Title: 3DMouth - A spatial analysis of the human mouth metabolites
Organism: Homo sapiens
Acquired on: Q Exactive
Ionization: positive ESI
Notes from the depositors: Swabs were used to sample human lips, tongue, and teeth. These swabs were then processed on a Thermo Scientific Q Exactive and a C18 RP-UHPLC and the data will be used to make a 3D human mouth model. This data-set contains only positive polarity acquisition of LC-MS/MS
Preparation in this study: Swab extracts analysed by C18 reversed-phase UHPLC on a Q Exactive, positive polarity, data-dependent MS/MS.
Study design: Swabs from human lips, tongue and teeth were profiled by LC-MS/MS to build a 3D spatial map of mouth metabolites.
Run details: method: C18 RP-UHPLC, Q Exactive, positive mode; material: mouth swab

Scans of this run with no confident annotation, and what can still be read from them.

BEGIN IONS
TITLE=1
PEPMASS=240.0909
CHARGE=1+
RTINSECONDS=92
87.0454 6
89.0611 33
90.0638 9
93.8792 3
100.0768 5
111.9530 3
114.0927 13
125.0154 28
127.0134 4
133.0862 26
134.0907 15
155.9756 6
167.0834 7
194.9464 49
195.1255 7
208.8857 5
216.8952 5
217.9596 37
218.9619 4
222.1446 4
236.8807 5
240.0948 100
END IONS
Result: By mass alone: 89.0611 C4H9O2+, 87.0454 C4H7O2+.

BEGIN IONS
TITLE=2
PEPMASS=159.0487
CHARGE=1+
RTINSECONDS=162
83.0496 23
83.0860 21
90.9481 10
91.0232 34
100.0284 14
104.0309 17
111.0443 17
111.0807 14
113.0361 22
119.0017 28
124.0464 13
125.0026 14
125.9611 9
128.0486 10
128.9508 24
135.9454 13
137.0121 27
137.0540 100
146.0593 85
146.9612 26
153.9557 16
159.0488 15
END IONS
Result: Mass differences fit CH4S to 111.0443. By mass alone: 83.0860 C6H11+.

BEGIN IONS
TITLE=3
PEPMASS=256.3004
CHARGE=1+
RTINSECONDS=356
144.1746 14 C9H22N+ (loss of C8H16)
145.1798 1
256.2995 100 C17H38N+ precursor
END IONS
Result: Ion formula C17H38N+; adduct and structure open.

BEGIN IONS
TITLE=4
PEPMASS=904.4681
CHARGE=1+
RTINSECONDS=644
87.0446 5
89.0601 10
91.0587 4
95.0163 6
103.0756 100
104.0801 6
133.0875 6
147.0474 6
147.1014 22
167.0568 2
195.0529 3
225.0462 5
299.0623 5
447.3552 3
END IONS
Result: By mass alone: 89.0601 C4H9O2+, 87.0446 C4H7O2+.
